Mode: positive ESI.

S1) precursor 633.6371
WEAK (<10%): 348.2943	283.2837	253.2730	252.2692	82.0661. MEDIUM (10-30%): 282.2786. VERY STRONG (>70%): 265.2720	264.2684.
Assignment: Ion formula C42H82NO2+; adduct and structure open. The selected precursor is its M+1 isotope peak. RT 27.1 min.

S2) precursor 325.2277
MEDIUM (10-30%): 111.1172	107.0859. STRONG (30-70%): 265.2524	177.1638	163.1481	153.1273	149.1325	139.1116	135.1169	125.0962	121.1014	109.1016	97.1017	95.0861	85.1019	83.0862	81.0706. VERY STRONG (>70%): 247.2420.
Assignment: Main product ions: 149.1325 C11H17+, 135.1169 C10H15+, 97.1017 C7H13+, 83.0862 C6H11+. Ion formula C21H29N2O+; adduct and structure open. RT 27.1 min.

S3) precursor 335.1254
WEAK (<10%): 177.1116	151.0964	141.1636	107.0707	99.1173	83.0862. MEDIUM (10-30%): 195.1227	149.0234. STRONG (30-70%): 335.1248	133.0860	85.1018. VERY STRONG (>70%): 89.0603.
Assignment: [M+Na]+ of C19H20O4; a weak lead is c1cc(OCC2CO2)ccc1Cc1ccc(OCC2CO2)cc1 or something close to it. This ion alone may not settle the call. RT 27.1 min.

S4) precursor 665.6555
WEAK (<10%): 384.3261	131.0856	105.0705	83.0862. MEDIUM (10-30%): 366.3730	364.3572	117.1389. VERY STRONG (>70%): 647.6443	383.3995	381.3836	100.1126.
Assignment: Fragments: 117.1389 C6H17N2+, 100.1126 C6H14N+. Ion C42H85N2O3+, likely [M+H]+ of C42H84N2O3; structure open. RT 27.2 min.

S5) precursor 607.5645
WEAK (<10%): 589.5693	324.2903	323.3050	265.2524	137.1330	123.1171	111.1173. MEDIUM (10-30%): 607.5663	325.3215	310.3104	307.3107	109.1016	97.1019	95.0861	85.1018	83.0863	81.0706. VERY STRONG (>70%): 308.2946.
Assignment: Peaks explained: 109.1016 C8H13+, 97.1019 C7H13+, 95.0861 C7H11+, 85.1018 C6H13+, 83.0863 C6H11+, 81.0706 C6H9+. Tentative composition C39H75O4+. Some main peaks are unassigned, so the spectrum may be mixed. RT 27.2 min.

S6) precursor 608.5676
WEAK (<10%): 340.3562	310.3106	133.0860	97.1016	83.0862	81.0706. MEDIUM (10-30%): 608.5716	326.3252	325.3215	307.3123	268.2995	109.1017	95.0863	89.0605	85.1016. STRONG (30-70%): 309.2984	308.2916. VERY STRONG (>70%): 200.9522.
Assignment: By mass alone: 109.1017 C8H13+, 97.1016 C7H13+, 95.0863 C7H11+, 89.0605 C4H9O2+, 85.1016 C6H13+, 83.0862 C6H11+, 81.0706 C6H9+. Possible markers: 89.0605 (polyethylene glycol unit). RT 27.2 min.

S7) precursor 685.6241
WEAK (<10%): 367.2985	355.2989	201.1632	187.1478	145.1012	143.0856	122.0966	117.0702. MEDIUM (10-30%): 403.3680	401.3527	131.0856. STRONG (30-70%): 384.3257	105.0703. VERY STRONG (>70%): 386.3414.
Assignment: By mass alone: 131.0856 C10H11+, 122.0966 C8H12N+, 117.0702 C9H9+, 105.0703 C8H9+. Candidate ion formulas, none certain: C42H86O4P+ (60% of fragment height). RT 27.2 min.

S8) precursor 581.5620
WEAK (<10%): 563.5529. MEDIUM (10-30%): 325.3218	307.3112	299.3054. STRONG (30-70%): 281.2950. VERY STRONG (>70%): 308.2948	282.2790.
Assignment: Main product ions: 563.5529 C36H71N2O2+, 325.3218 C20H41N2O+, 307.3112 C20H39N2+. Ion C36H73N2O3+, likely [M+H]+ of C36H72N2O3; structure open. RT 27.2 min.

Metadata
Organism: Homo sapiens
Mass spectrometer: Exactive (Thermo Scientific)
Material: hepatoma cells
Treatment: palmitate
Strain: HepG2
Extract: chloroform/methanol
Data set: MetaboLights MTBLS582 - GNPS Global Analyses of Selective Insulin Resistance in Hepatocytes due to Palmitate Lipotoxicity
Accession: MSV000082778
